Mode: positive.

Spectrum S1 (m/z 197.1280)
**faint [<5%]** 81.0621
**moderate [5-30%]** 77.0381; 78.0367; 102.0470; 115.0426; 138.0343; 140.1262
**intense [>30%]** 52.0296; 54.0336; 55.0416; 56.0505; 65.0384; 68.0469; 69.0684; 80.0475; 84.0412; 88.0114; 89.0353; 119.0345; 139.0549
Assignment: Ion formula probably C10H17N2O2+. (p = 0.59). RT 0.9 min.
Candidates for C10H16N2O2 [M+H]+, with the chance of each: Fasoracetam, O=C1CCC(C(=O)N2CCCCC2)N1: 0.29; CC1OC(C(C)C)Cc2[nH][nH]c(=O)c21: 0.04; not listed: 0.67
Peak formulas, by exact mass: 54.0336 = C3H4N+ loss of C7H13NO2; 56.0505 = C3H6N+ loss of C7H11NO2; 65.0384 = C5H5+ loss of C5H12N2O2; 69.0684 = C5H9+ loss of C5H8N2O2; 77.0381 = C6H5+ loss of C4H12N2O2; 89.0353 = C2H5N2O2+ loss of C8H12

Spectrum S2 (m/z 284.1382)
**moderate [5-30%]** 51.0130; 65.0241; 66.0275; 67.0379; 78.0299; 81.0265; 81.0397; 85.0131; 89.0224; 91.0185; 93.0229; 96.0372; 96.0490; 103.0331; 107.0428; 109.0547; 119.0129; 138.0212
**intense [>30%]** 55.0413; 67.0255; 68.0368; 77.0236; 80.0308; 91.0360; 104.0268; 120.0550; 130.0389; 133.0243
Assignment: Ion formula C16H18N3O2+; adduct and structure open. This scan alone may not settle the call. Some main peaks are unassigned, so the spectrum may be mixed. RT 0.8 min.

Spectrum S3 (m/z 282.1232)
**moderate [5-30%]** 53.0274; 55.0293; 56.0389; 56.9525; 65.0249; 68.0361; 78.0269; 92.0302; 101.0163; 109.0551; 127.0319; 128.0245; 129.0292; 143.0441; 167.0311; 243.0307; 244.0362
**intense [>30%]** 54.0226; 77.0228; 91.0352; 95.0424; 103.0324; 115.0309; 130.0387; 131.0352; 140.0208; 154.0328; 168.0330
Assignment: Ion formula probably C16H16N3O2+. This scan alone may not settle the call. Some main peaks are unassigned, so the spectrum may be mixed. RT 0.8 min.

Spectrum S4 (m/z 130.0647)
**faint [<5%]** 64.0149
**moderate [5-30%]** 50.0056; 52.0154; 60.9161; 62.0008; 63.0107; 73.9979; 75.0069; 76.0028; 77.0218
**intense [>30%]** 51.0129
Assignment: Ion formula probably C9H8N+. Some main peaks are unassigned, so the spectrum may be mixed. RT 0.8 min.

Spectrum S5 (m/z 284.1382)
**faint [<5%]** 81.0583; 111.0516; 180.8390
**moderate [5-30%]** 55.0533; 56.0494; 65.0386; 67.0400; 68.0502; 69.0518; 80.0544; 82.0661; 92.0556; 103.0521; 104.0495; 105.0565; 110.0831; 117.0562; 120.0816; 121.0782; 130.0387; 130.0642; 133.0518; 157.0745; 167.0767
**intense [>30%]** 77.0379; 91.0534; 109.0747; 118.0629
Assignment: Ion C16H18N3O2+, likely [M+H]+ of C16H17N3O2; structure open. (p = 0.78). RT 0.8 min.
Peak formulas, by exact mass: 55.0533 = C4H7+; 56.0494 = C3H6N+; 65.0386 = C5H5+; 68.0502 = C4H6N+; 77.0379 = C6H5+; 82.0661 = C5H8N+; 91.0534 = C7H7+ loss of C9H11N3O2; 104.0495 = C7H6N+ loss of C9H12N2O2; 109.0747 = C6H9N2+ loss of C10H9NO2; 120.0816 = C8H10N+ loss of C8H8N2O2; 130.0387 = C7H4N3+ loss of C9H14O2; 130.0642 = C9H8N+ loss of C7H10N2O2; 157.0745 = C10H9N2+ loss of C6H9NO2

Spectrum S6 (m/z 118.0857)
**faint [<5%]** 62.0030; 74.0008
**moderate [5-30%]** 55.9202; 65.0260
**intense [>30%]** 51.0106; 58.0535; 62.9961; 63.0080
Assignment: Ion formula C5H12NO2+; adduct and structure open. Some main peaks are unassigned, so the spectrum may be mixed. RT 0.8 min.

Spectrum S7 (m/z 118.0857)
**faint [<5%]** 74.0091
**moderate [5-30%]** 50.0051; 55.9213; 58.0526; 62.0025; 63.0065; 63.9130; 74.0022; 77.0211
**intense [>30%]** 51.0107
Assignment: Ion formula probably C5H12NO2+. RT 0.8 min.

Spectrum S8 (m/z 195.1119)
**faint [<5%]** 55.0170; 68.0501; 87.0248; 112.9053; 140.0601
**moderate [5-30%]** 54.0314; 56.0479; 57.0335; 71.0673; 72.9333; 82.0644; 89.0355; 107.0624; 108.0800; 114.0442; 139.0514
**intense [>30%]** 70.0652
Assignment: Ion C10H15N2O2+, likely [M+H]+ of C10H14N2O2; structure open. (p = 0.77). RT 0.8 min.
Candidates for C10H14N2O2 [M+H]+, with the chance of each: O=C1C2CCCN2C(=O)C2CCCN12: 0.34; not listed: 0.66
Peak formulas, by exact mass: 56.0479 = C3H6N+ loss of C7H9NO2; 57.0335 = C3H5O+ loss of C7H10N2O; 70.0652 = C4H8N+ loss of C6H7NO2; 82.0644 = C5H8N+ loss of C5H7NO2; 89.0355 = C2H5N2O2+ loss of C8H10; 108.0800 = C7H10N+ loss of C3H5NO2

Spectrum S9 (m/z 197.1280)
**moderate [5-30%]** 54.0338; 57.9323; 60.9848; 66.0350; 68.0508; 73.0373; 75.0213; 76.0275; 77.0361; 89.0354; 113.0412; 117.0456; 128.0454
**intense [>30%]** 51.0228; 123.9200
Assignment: Ion C10H17N2O2+, likely [M+H]+ of C10H16N2O2; structure open. This scan alone may not settle the call. (p = 0.77). RT 0.9 min.
Peak formulas, by exact mass: 51.0228 = C4H3+ loss of C6H14N2O2; 54.0338 = C3H4N+ loss of C7H13NO2; 66.0350 = C4H4N+ loss of C6H13NO2; 68.0508 = C4H6N+ loss of C6H11NO2; 89.0354 = C2H5N2O2+ loss of C8H12; 117.0456 = C7H5N2+ loss of C3H12O2

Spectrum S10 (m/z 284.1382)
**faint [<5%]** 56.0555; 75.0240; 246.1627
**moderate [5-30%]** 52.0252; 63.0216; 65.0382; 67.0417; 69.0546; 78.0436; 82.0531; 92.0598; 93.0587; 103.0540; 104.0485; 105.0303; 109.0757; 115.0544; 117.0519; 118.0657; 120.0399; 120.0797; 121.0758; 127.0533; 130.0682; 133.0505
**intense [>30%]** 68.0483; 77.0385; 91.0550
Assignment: Ion C16H18N3O2+, likely [M+H]+ of C16H17N3O2; structure open. (p = 0.77). RT 0.8 min.
Peak formulas, by exact mass: 63.0216 = C5H3+; 65.0382 = C5H5+; 68.0483 = C4H6N+; 77.0385 = C6H5+; 91.0550 = C7H7+ loss of C9H11N3O2; 103.0540 = C8H7+ loss of C8H11N3O2; 104.0485 = C7H6N+ loss of C9H12N2O2; 109.0757 = C6H9N2+ loss of C10H9NO2; 115.0544 = C9H7+ loss of C7H11N3O2; 118.0657 = C8H8N+ loss of C8H10N2O2; 120.0797 = C8H10N+ loss of C8H8N2O2; 121.0758 = C7H9N2+ loss of C9H9NO2; 127.0533 = C10H7+ loss of C6H11N3O2

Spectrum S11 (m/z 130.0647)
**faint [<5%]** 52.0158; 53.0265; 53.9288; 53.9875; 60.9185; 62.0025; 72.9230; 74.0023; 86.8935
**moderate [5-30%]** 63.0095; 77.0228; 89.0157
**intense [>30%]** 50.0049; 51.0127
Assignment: Ion formula probably C9H8N+. Some main peaks are unassigned, so the spectrum may be mixed. RT 0.8 min.

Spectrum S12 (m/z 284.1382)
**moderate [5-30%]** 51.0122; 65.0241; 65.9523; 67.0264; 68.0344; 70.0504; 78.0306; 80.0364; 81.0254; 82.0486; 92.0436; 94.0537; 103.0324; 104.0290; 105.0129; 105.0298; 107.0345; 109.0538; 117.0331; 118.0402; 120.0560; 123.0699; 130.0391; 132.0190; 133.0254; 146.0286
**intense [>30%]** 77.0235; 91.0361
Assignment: Ion formula C16H18N3O2+; adduct and structure open. This scan alone may not settle the call. RT 0.8 min.

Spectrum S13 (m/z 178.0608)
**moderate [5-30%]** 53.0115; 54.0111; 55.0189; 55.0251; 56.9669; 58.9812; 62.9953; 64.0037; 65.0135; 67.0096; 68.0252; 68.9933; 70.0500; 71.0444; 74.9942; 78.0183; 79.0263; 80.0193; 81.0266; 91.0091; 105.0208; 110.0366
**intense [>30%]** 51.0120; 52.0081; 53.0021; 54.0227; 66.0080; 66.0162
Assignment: Ion formula probably C8H8N3O2+. This scan alone may not settle the call. Some main peaks are unassigned, so the spectrum may be mixed. RT 0.8 min.

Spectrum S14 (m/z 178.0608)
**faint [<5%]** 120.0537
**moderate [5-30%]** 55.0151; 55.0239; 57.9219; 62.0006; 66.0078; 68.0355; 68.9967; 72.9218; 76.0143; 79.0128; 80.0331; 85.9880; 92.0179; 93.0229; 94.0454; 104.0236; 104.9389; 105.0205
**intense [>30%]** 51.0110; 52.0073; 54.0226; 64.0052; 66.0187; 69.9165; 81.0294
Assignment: Ion formula probably C8H8N3O2+. This scan alone may not settle the call. Some main peaks are unassigned, so the spectrum may be mixed. RT 0.8 min.

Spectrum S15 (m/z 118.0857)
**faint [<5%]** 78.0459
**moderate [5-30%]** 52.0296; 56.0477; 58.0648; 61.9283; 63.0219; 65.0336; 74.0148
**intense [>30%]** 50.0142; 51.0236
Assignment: Ion formula probably C5H12NO2+. Likely class: Carboxylic acids and derivatives. (p = 0.67). RT 0.8 min.
Peak formulas, by exact mass: 51.0236 = C4H3+ loss of CH9NO2; 56.0477 = C3H6N+ loss of C2H6O2; 58.0648 = C3H8N+ loss of C2H4O2

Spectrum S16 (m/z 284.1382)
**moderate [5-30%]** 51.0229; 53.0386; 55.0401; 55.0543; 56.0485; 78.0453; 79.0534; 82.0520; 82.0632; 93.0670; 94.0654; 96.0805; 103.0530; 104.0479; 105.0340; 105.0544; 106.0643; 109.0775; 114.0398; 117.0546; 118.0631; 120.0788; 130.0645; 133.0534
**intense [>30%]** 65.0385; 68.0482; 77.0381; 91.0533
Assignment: Ion C16H18N3O2+, likely [M+H]+ of C16H17N3O2; structure open. (p = 0.78). RT 0.7 min.
Peak formulas, by exact mass: 51.0229 = C4H3+; 53.0386 = C4H5+; 55.0543 = C4H7+; 56.0485 = C3H6N+; 65.0385 = C5H5+; 68.0482 = C4H6N+; 77.0381 = C6H5+; 79.0534 = C6H7+; 82.0632 = C5H8N+; 91.0533 = C7H7+ loss of C9H11N3O2; 93.0670 = C2H9N2O2+ loss of C14H9N; 94.0654 = C6H8N+ loss of C10H10N2O2; 96.0805 = C6H10N+ loss of C10H8N2O2; 103.0530 = C8H7+ loss of C8H11N3O2; 104.0479 = C7H6N+ loss of C9H12N2O2; 105.0340 = C7H5O+ loss of C9H13N3O; 106.0643 = C7H8N+ loss of C9H10N2O2; 118.0631 = C8H8N+ loss of C8H10N2O2; 120.0788 = C8H10N+ loss of C8H8N2O2; 130.0645 = C9H8N+ loss of C7H10N2O2

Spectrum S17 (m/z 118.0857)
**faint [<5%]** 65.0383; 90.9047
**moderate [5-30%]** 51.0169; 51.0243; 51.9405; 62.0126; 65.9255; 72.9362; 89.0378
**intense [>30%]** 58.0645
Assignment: Ion formula C5H12NO2+; adduct and structure open. This scan alone may not settle the call. (p = 0.94). RT 0.8 min.
Peak formulas, by exact mass: 51.0243 = C4H3+ loss of CH9NO2; 58.0645 = C3H8N+ loss of C2H4O2; 65.0383 = C5H5+ loss of 2 H2O + NH3

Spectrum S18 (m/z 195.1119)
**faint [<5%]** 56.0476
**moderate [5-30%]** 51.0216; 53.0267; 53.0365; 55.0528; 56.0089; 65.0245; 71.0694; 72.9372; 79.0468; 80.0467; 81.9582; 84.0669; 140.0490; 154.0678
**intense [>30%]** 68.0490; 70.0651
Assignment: Ion formula probably C10H15N2O2+. (p = 0.61). RT 0.9 min.
Candidates for C10H14N2O2 [M+H]+, with the chance of each: O=C1C2CCCN2C(=O)C2CCCN12: 0.24; not listed: 0.76
Peak formulas, by exact mass: 51.0216 = C4H3+ loss of C6H12N2O2; 55.0528 = C4H7+ loss of C6H8N2O2; 68.0490 = C4H6N+ loss of C6H9NO2; 70.0651 = C4H8N+ loss of C6H7NO2

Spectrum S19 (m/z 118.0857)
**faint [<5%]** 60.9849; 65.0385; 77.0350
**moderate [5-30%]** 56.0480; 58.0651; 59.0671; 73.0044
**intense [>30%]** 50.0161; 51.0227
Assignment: Ion formula probably C5H12NO2+. (p = 0.67). RT 0.8 min.
Peak formulas, by exact mass: 51.0227 = C4H3+ loss of CH9NO2; 56.0480 = C3H6N+ loss of C2H6O2; 58.0651 = C3H8N+ loss of C2H4O2; 65.0385 = C5H5+ loss of 2 H2O + NH3

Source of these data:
Source: Antarctic bacteria
Mass spectrometer: Agilent QTOF
Data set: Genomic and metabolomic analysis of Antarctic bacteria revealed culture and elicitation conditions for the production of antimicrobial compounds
Tags: Metabolome, Antarctic, Bacteria
